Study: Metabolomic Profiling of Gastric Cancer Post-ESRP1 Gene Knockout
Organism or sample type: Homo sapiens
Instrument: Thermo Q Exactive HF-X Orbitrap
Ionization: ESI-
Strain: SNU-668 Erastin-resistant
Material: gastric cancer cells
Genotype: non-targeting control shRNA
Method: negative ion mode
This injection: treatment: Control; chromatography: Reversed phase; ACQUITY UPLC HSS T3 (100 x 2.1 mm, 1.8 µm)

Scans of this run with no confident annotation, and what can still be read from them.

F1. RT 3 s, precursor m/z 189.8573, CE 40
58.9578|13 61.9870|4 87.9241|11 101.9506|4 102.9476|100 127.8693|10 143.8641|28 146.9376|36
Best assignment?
Reads as inorganic or metal-containing ion.

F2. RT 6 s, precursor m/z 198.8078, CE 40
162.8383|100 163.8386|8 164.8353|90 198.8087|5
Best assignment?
Reads as inorganic or metal-containing ion.

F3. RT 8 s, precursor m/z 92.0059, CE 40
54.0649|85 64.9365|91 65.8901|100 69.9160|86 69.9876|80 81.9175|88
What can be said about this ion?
Reads as inorganic or metal-containing ion.

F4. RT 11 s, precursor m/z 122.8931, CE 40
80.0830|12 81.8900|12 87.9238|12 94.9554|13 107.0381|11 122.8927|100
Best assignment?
Reads as inorganic or metal-containing ion.

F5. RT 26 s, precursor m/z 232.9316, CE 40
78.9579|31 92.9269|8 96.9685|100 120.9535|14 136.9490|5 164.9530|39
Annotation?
Reads as inorganic or metal-containing ion. The spectrum may be mixed.

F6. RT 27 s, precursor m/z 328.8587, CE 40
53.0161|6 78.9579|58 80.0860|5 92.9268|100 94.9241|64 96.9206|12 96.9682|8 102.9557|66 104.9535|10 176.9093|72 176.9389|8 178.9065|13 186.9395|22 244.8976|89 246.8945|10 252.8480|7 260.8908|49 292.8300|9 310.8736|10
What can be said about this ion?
Reads as inorganic or metal-containing ion.

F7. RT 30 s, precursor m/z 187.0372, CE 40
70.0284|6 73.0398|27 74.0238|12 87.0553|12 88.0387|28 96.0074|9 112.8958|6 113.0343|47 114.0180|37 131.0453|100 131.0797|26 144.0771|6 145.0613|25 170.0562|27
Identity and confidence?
No annotation.

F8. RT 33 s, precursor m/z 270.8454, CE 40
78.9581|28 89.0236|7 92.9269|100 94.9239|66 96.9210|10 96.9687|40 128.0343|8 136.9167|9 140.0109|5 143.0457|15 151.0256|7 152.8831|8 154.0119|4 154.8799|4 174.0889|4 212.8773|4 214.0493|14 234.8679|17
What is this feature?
Reads as inorganic or metal-containing ion.

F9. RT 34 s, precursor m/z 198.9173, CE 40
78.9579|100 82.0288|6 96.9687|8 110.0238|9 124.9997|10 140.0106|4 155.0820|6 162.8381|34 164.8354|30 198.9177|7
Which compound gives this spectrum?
Reads as inorganic or metal-containing ion.

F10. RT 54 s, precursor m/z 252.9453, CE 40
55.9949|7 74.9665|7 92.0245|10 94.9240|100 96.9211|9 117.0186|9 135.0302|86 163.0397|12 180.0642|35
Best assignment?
Unassigned.

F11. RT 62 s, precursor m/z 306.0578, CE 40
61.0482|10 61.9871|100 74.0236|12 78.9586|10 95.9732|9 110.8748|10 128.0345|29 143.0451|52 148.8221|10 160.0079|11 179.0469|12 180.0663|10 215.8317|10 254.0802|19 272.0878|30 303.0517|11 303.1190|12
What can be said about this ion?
No annotation. The spectrum may be mixed.

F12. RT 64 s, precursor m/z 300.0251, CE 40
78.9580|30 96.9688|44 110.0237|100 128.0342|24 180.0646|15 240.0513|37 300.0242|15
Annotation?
Unknown.

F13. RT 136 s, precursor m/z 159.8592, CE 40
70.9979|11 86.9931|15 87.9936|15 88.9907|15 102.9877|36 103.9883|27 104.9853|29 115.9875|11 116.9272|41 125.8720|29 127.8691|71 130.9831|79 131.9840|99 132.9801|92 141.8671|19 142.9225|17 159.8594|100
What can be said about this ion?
Reads as inorganic or metal-containing ion.

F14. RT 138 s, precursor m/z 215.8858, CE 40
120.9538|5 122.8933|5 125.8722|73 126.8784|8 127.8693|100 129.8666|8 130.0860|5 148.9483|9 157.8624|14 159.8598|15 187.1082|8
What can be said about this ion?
Reads as inorganic or metal-containing ion. The spectrum may be mixed.

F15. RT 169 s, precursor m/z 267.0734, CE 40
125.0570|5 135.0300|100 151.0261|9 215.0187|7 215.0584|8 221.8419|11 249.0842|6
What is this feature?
Tentative formulas, best first: C10H11N4O5-, score 0.15. Neutral losses: C5H8O4 to 135.0300.

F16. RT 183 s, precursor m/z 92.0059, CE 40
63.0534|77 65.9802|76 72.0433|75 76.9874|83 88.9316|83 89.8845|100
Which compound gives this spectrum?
Reads as inorganic or metal-containing ion.
